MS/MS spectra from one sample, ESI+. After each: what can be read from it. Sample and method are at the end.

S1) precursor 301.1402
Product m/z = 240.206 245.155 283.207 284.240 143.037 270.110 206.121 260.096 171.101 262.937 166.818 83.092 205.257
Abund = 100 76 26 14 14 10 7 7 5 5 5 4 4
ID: Tentative composition C16H22NaO4+. This scan alone may not settle the call. Retention time: 1642 s.

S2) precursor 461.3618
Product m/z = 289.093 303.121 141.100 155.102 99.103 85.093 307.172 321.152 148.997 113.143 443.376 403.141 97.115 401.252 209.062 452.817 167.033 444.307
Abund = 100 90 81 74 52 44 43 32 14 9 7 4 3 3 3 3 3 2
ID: Tentative composition C29H49O4+. This scan alone may not settle the call. Some main peaks are unassigned, so the spectrum may be mixed. Retention time: 1460 s.

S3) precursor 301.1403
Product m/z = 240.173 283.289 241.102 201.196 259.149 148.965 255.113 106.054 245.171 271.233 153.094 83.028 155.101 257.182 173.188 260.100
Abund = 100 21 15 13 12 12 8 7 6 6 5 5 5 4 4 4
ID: Composition C16H22NaO4+; not identified further. Another ion of the same compound would help confirm this. Retention time: 1426 s.

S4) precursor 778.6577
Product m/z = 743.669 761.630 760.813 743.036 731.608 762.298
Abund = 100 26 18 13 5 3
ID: Tentative composition C47H88NO7+. This scan alone may not settle the call. Some main peaks are unassigned, so the spectrum may be mixed. Retention time: 1607 s.

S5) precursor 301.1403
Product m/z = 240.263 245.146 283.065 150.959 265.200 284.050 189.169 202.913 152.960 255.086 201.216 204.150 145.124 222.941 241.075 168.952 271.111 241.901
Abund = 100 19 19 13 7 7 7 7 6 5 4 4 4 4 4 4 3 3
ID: Tentative composition C16H22NaO4+. This scan alone may not settle the call. Retention time: 1603 s.

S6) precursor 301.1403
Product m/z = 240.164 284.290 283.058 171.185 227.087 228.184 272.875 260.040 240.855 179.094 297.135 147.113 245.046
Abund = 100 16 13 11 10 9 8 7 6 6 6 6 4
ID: Tentative composition C16H22NaO4+. This scan alone may not settle the call. Retention time: 1455 s.

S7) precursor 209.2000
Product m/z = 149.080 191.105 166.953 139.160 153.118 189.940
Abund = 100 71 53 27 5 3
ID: Tentative composition C13H25N2+. This scan alone may not settle the call. Some main peaks are unassigned, so the spectrum may be mixed. Retention time: 1561 s.

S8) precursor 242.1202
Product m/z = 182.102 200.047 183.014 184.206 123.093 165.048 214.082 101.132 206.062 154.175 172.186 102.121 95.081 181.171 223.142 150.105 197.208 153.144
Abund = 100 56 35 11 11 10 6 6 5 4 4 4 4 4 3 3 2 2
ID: Fragments with one fitting formula: 101.132 C7H17+. Retention time: 1519 s.

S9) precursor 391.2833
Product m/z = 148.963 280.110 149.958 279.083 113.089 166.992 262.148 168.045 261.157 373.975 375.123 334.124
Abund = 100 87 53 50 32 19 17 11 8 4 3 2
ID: Tentative composition C24H39O4+. This scan alone may not settle the call. Some main peaks are unassigned, so the spectrum may be mixed. Retention time: 1582 s.

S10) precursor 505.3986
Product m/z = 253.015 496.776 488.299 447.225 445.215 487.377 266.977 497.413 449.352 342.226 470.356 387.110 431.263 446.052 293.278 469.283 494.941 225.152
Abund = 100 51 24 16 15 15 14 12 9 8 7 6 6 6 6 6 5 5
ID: Tentative composition C30H53N2O4+. This scan alone may not settle the call. Retention time: 1551 s.

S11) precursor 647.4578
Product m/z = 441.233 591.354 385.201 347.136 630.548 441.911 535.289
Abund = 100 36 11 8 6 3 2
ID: Tentative composition C42H64O3P+. This scan alone may not settle the call. Retention time: 1478 s.

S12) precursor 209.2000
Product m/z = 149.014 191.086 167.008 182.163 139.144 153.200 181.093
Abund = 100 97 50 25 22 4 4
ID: Tentative composition C13H25N2+. This scan alone may not settle the call. Some main peaks are unassigned, so the spectrum may be mixed. Retention time: 1502 s.

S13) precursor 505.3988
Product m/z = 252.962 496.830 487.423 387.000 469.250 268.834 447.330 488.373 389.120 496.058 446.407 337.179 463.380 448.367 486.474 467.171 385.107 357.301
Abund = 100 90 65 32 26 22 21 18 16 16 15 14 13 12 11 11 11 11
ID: Tentative composition C30H53N2O4+. This scan alone may not settle the call. Retention time: 1482 s.

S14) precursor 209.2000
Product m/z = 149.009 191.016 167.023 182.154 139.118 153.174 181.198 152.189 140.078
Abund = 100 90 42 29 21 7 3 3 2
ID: Composition C13H25N2+; not identified further. This scan alone may not settle the call. Some main peaks are unassigned, so the spectrum may be mixed. Retention time: 1423 s.

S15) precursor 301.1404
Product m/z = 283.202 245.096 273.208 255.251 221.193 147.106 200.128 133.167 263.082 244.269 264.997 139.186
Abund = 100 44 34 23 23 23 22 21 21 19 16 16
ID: Composition C16H22NaO4+; not identified further. Another ion of the same compound would help confirm this. Retention time: 1692 s.

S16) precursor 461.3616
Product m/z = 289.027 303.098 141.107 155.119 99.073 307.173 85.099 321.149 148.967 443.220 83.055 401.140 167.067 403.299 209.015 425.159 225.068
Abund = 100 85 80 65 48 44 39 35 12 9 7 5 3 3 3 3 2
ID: Composition C29H49O4+; not identified further. This scan alone may not settle the call. Some main peaks are unassigned, so the spectrum may be mixed. Retention time: 1539 s.

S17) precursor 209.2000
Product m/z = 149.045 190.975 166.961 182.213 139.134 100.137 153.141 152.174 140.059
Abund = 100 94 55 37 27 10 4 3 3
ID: Tentative composition C13H25N2+. This scan alone may not settle the call. Some main peaks are unassigned, so the spectrum may be mixed. Retention time: 1689 s.

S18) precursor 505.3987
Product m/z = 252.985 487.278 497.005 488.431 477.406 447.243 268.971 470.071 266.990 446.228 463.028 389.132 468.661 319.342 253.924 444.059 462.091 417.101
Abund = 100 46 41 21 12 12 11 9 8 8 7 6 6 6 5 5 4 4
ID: Tentative composition C30H53N2O4+. This scan alone may not settle the call. Some main peaks are unassigned, so the spectrum may be mixed. Retention time: 1580 s.

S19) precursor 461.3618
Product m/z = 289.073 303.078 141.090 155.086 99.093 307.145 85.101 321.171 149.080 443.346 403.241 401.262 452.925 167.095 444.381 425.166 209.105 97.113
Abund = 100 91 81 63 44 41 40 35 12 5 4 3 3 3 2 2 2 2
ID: Fragments with one fitting formula: 155.086 C12H11+, 85.101 C6H13+. Retention time: 1424 s.

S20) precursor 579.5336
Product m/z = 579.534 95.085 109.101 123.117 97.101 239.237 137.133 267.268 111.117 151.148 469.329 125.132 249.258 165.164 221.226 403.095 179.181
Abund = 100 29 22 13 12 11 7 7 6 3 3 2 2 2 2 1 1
annotation = [precursor] [C7H11+] [C8H13+] [C9H15+] [C7H13+] [C16H31O+] [C10H17+] [C18H35O+] [C8H15+] [C11H19+] - [C9H17+] [C18H33+] [C12H21+] [C16H29+] - -
ID: Tentative composition C37H71O4+. Retention time: 1453 s.

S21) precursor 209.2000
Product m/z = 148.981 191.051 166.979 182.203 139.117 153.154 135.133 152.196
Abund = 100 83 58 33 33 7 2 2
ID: Tentative composition C13H25N2+. This scan alone may not settle the call. Some main peaks are unassigned, so the spectrum may be mixed. Retention time: 1463 s.

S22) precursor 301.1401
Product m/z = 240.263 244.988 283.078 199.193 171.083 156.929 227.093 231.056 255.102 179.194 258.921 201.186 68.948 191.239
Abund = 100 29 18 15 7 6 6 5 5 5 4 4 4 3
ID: Composition C16H22NaO4+; not identified further. Another ion of the same compound would help confirm this. Retention time: 1563 s.

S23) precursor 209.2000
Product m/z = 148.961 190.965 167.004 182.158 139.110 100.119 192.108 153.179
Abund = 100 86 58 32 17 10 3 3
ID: Tentative composition C13H25N2+. This scan alone may not settle the call. Some main peaks are unassigned, so the spectrum may be mixed. Retention time: 1640 s.

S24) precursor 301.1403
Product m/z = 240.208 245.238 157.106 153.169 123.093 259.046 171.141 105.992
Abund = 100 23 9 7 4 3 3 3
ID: Tentative composition C16H22NaO4+. This scan alone may not settle the call. Retention time: 1524 s.

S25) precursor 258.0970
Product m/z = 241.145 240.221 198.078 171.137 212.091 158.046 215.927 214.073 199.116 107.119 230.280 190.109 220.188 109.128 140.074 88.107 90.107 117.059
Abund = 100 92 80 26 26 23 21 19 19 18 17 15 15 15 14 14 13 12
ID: Precursor loses CH2O2 to 212.091. Retention time: 1537 s.

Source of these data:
Instrument: LTQ Velos ETD
Method: LC-MS/MS lipidomics, positive mode
Run type: blank
Dataset: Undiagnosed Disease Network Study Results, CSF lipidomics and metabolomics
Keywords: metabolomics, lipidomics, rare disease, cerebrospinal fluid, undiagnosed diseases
